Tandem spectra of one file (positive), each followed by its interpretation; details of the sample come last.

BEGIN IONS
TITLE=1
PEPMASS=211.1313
105.033 999 C7H5O+ (loss of C5H14O2)
149.058 468 C9H9O2+ (loss of C3H10O)
95.049 152 C6H7O+ (loss of C6H12O2)
77.039 71 C6H5+ (loss of C6H14O3)
105.070 61 C8H9+ (loss of C4H10O3)
81.070 51 C6H9+ (loss of C6H10O3)
119.084 50 C9H11+ (loss of C3H8O3)
81.034 50 C5H5O+ (loss of C7H14O2)
83.051 42
91.055 39
106.037 33
END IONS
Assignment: Ion C12H19O3+, likely [M+H]+ of C12H18O3; structure open. Confidence 0.85. It comes off at 5.0 min.

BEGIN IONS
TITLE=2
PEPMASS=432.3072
414.298 999 C26H40NO3+ (loss of H2O)
339.264 877 C24H35O+ (loss of C2H7NO3)
413.302 734
201.161 617
321.254 603 C24H33+ (loss of C2H9NO4)
145.100 491 C11H13+
147.116 486 C11H15+
175.147 434 C13H19+
213.161 407
133.100 390 C10H13+
161.131 378 C12H17+
159.115 372 C12H15+
158.080 362 C7H12NO3+
215.176 353
149.131 350 C11H17+
254.200 322
415.300 308
255.206 301
199.145 284
227.177 281 C17H23+
107.085 274 C8H11+
253.193 259 C19H25+ (loss of C7H17NO4)
135.116 257 C10H15+
177.126 255 C12H17O+
157.100 252 C12H13+
340.267 250
185.130 231 C14H17+
109.099 223 C8H13+
END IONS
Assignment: Tentatively Glycoursodeoxycholic acid, CC(CCC(=O)NCC(=O)O)C1CCC2C3C(O)CC4CC(O)CCC4(C)C3CCC12C or a related isomer (C26H43NO5, [M+H-H2O]+). Likely class: Steroids and steroid derivatives. Confidence 0.57. It comes off at 5.3 min.
Possible structures (probability): Glycoursodeoxycholic acid, CC(CCC(=O)NCC(=O)O)C1CCC2C3C(O)CC4CC(O)CCC4(C)C3CCC12C as [M+H-H2O]+ (0.16); CC(CCC(=O)NCC(=O)O)C1CCC2C3CC=C4CC(O)CCC4(C)C3CCC12C as [M+H]+ (0.14); Glycohyodeoxycholic acid, CC(CCC(=O)NCC(=O)O)C1CCC2C3CC(O)C4CC(O)CCC4(C)C3CCC12C as [M+H-H2O]+ (0.05); other (0.65)

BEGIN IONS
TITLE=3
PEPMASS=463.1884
463.190 999 C22H32NaO9+ precursor
133.100 209
126.022 183
161.130 181
243.083 164
175.145 150
201.161 142
147.115 140
149.131 139
107.085 117 C8H11+
135.114 115
121.101 111 C9H13+
109.101 104 C8H13+
95.086 101 C7H11+
341.153 98 C15H26NaO7+ (loss of C7H6O2)
215.179 97
145.098 96
159.116 89
229.196 79 C17H25+
93.069 73 C7H9+
157.098 68
461.282 65
131.085 65 C10H11+
203.180 65 C15H23+
347.109 64 C16H20NaO7+ (loss of C6H12O2)
101.058 61 C5H9O2+
119.083 61
339.262 59
END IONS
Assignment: Tentative composition C22H32NaO9+. This scan alone may not settle the call. Confidence 0.76. It comes off at 5.4 min.

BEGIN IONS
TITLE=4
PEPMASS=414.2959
411.285 999
412.288 730
201.162 486 C15H21+
414.296 467 C26H40NO3+ precursor
215.178 461 C16H23+ (loss of C10H17NO3)
339.264 425 C24H35O+ (loss of C2H5NO2)
159.114 379
133.100 354 C10H13+
121.101 331 C9H13+
107.085 297 C8H11+
158.079 296 C7H12NO3+
321.251 275
161.130 267 C12H17+
145.100 263 C11H13+
147.115 262 C11H15+
149.130 239
119.085 238 C9H11+
213.161 233 C16H21+
135.115 228
177.127 224 C12H17O+
175.146 211 C13H19+
187.145 209
189.161 207
173.131 183 C13H17+
211.145 164
199.147 156 C15H19+
95.085 153 C7H11+
227.179 145 C17H23+ (loss of C9H17NO3)
END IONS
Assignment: Composition C26H40NO3+; not identified further. Likely class: Steroids and steroid derivatives. This scan alone may not settle the call. Confidence 0.98. It comes off at 5.3 min.

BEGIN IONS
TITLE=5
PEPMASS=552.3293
516.309 999 C30H46NO4S+ (loss of 2 H2O)
395.290 743 C27H39O2+ (loss of C3H11NO4S)
534.319 546 C30H48NO5S+ (loss of H2O)
517.311 378
498.298 317 C30H44NO3S+ (loss of 3 H2O)
255.207 222
396.294 217
201.162 212 C15H21+
535.322 158
499.293 157
161.131 149 C12H17+
552.329 147 C30H50NO6S+ precursor
215.177 145 C16H23+
518.311 138
175.147 132 C13H19+
427.262 125 C27H39O2S+ (loss of C3H11NO4)
147.115 103 C11H15+
377.280 101 C27H37O+ (loss of C3H13NO5S)
149.131 98 C11H17+
159.116 94 C12H15+
213.163 83 C16H21+
135.116 79 C10H15+
121.100 76 C9H13+
187.146 75 C14H19+
283.239 71 C21H31+
349.286 69 C26H37+
173.131 63 C13H17+
133.100 61 C10H13+
END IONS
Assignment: Tentative composition C30H50NO6S+. This scan alone may not settle the call. Confidence 0.83. It comes off at 5.2 min.

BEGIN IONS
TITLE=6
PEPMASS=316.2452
149.059 999 C9H9O2+ (loss of C8H25NO2)
105.034 411 C7H5O+
85.028 322 C4H5O2+
150.062 130
316.246 110 C17H34NO4+ precursor
257.173 47 C14H25O4+ (loss of C3H9N)
144.100 42 C7H14NO2+ (loss of C10H20O2)
106.037 34
155.141 32
END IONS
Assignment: Tentative composition C17H34NO4+. Confidence 0.69. It comes off at 5.0 min.

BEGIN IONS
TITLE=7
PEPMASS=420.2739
95.087 999 C7H11+
125.095 980 C8H13O+
135.115 827 C10H15+
109.099 788 C8H13+
157.075 769
83.084 700 C6H11+
227.125 677 C12H19O4+ (loss of C12H19NO)
97.099 655 C7H13+
147.114 597
160.041 597
161.132 597 C12H17+
119.086 570 C9H11+
245.221 566
263.233 566
171.101 562 C9H15O3+
418.264 555
81.070 497 C6H9+
105.068 482 C8H9+
175.147 478 C13H19+
297.225 475
122.027 440
259.106 425
149.127 417
361.233 417 C22H33O4+ (loss of C2H5NO)
121.101 406 C9H13+
163.147 406 C12H19+
180.989 402
69.072 394
END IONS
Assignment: Tentative composition C24H38NO5+. Confidence 0.56. It comes off at 5.3 min.

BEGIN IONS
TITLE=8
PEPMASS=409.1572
409.158 999 C22H26NaO6+ precursor
114.066 65
105.069 52
145.098 48
133.102 38 C10H13+
407.236 35
135.117 30 C10H15+
289.107 28
149.022 28
159.118 27 C12H15+
107.084 22
147.119 22
333.169 22
155.071 20 C8H11O3+
119.085 20
109.101 20 C8H13+
149.131 19
93.072 19 C7H9+
149.099 18
122.069 17
295.220 17
213.163 16
191.107 16 C12H15O2+
281.221 16
393.274 14
109.062 14 C5H10NaO+
161.131 14
187.143 13
END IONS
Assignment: Tentative composition C22H26NaO6+. This scan alone may not settle the call. Confidence 0.72. It comes off at 5.3 min.

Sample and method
Source: Homo sapiens
MS platform: maXis
Preparation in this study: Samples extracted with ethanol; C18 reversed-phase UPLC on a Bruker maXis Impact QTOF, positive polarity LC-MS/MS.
Method: C18 RP-UPLC maXis Impact positive mode
Material: feces
Clinical group: healthy late preterm infant
